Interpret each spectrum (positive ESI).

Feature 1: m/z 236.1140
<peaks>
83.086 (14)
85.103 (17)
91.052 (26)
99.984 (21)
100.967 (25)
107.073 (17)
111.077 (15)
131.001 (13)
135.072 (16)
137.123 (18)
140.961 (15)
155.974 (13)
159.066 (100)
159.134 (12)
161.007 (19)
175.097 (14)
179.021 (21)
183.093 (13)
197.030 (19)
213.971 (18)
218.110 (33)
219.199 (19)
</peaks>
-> Not annotated. Elutes at 35 s.

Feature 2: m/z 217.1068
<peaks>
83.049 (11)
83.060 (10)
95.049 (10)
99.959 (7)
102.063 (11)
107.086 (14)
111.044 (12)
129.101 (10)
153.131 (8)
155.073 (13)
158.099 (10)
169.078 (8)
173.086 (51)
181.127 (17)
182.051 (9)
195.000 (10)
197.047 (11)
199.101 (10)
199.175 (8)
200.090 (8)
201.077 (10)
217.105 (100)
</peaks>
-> Low-mass fragments fit 107.086 C8H11+, 83.060 C4H7N2+, 83.049 C5H7O+. Elutes at 35 s.

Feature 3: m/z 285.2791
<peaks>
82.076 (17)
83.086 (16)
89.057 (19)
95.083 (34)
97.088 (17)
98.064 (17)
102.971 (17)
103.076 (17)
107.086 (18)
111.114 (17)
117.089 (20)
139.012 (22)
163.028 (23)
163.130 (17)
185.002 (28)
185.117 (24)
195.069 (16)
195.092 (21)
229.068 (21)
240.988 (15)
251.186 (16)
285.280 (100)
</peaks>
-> Ion formula probably C18H37O2+. Some main peaks are unassigned, so the spectrum may be mixed. Elutes at 36 s.

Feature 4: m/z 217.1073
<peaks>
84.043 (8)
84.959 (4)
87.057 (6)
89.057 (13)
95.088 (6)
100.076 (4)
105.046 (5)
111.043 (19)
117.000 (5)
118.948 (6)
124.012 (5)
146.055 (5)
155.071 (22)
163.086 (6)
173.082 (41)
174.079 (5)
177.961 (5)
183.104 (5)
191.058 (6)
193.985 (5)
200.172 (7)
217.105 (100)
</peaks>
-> Ion formula probably C9H14N4NaO+. Elutes at 36 s.

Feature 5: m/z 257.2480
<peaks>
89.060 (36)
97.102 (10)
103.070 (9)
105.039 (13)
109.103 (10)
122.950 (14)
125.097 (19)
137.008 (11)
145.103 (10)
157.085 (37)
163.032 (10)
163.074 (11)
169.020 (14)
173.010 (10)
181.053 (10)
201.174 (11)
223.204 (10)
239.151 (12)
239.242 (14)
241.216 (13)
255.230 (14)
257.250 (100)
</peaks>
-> Low-mass fragments fit 97.102 C7H13+, 89.060 C4H9O2+. Possible markers: 89.060 (polyethylene glycol unit). Elutes at 36 s.

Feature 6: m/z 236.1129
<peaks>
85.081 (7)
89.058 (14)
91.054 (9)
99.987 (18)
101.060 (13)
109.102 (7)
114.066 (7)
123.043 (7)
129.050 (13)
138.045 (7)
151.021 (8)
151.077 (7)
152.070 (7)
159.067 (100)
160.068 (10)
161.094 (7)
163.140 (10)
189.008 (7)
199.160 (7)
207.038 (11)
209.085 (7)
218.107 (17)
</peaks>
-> Ion formula probably C9H18NO6+. This ion alone may not settle the call. Some main peaks are unassigned, so the spectrum may be mixed. Elutes at 36 s.

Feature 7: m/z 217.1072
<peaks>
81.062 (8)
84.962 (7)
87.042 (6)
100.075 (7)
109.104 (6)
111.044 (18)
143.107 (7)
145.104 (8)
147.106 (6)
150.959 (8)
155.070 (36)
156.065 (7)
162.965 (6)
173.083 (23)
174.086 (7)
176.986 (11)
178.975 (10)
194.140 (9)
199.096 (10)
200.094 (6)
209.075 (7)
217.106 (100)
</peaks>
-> Ion formula probably C10H17O5+. Elutes at 37 s.

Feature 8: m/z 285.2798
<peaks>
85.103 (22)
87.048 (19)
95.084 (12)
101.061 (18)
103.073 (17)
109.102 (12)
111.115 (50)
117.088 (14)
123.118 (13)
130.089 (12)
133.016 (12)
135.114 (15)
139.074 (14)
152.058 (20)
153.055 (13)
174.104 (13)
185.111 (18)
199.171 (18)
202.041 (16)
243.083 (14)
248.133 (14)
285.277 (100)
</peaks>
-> Ion formula probably C18H37O2+. A better scan would help confirm this. Some main peaks are unassigned, so the spectrum may be mixed. Elutes at 37 s.

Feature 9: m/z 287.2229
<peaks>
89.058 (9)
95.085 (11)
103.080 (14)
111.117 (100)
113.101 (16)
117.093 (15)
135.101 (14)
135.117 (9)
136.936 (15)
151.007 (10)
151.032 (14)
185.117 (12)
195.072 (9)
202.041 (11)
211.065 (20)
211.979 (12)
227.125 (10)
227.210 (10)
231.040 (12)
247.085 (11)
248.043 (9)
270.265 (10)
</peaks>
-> Ion formula probably C16H31O4+. A better scan would help confirm this. Elutes at 37 s.

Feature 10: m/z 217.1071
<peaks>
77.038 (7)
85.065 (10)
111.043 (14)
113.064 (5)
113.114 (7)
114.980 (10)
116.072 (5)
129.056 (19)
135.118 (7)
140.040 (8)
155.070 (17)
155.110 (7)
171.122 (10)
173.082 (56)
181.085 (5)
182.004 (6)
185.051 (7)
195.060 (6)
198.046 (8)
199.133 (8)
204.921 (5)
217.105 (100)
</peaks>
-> Ion formula C10H17O5+; adduct and structure open. A better scan would help confirm this. Elutes at 40 s.

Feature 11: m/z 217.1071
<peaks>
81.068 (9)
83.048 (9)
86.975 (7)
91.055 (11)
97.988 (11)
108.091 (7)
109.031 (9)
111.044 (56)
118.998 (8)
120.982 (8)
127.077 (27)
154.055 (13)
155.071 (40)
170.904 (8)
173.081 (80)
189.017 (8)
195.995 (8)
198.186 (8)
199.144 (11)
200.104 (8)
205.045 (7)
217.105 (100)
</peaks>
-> Ion formula probably C10H17O5+. Estimated probability 0.69. Elutes at 41 s.
Peaks:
m/z 83.048 C5H7O+
m/z 91.055 C7H7+
m/z 111.044 C6H7O2+
m/z 118.998 C3H3O5+ (C7H14 lost)
m/z 155.071 C8H11O3+ (C2H6O2 lost)
m/z 173.081 C8H13O4+ (C2H4O lost)
m/z 217.105 C10H17O5+ (precursor)

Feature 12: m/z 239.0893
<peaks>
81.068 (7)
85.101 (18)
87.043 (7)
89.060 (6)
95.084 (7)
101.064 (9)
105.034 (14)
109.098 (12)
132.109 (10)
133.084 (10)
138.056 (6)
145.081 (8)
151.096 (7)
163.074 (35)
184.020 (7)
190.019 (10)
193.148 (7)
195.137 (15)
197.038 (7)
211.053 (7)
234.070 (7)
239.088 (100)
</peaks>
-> Ion formula probably C10H16NaO5+. Elutes at 41 s.

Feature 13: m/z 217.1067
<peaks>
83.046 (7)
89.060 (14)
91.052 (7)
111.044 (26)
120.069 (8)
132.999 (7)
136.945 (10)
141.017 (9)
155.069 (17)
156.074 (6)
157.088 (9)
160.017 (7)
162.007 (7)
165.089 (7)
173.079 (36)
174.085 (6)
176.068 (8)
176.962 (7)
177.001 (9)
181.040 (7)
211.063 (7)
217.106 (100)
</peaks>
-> Ion formula C10H17O5+; adduct and structure open. A better scan would help confirm this. Elutes at 42 s.

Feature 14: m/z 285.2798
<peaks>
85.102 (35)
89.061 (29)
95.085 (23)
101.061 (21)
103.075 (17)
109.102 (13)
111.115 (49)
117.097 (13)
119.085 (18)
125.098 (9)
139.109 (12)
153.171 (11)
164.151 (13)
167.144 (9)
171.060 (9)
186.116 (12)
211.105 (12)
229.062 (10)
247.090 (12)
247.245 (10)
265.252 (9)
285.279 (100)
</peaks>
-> Ion formula probably C18H37O2+. Elutes at 42 s.

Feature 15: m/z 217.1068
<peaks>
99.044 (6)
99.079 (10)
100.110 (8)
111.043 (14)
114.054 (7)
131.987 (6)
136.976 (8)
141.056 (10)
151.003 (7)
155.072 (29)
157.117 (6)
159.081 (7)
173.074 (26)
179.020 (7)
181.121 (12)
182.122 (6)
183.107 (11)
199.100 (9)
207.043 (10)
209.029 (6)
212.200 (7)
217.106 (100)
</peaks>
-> Ion formula C10H17O5+; adduct and structure open. A better scan would help confirm this. Elutes at 43 s.

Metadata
Instrument: maXis
Study design: Fecal swab extracts from citizen-science participants were profiled by untargeted LC-MS/MS. The design compares people who reported no antibiotic use in the past year with those who used antibiotics recently.
Run type: blank
Method: RP C18 LC-MS/MS positive, maXis qTOF
Title: AMG 500 antibiotics 09222016
Repository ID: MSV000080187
